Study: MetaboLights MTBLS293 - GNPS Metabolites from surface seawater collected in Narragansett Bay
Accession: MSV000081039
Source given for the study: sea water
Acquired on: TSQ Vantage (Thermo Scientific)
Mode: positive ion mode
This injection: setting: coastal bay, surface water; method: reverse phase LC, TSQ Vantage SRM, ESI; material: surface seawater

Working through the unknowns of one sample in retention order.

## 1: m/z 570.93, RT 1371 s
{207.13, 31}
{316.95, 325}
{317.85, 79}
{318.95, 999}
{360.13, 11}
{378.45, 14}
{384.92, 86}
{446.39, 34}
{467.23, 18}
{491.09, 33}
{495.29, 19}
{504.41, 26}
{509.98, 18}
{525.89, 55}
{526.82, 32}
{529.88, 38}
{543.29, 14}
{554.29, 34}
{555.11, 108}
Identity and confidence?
Reads as inorganic or metal-containing ion. Estimated probability 0.65.

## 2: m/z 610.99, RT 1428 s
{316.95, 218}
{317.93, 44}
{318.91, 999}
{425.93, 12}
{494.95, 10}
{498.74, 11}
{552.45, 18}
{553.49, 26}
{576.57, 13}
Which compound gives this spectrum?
Reads as inorganic or metal-containing ion. Estimated probability 0.65.

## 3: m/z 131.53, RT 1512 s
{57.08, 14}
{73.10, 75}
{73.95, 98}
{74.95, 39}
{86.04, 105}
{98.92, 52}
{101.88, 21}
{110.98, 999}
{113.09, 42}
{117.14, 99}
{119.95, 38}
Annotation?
Reads as inorganic or metal-containing ion. Estimated probability 0.65.

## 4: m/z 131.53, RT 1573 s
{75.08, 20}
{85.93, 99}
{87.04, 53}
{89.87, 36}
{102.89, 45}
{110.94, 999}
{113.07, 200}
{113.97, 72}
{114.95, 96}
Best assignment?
Reads as inorganic or metal-containing ion. Estimated probability 0.65.
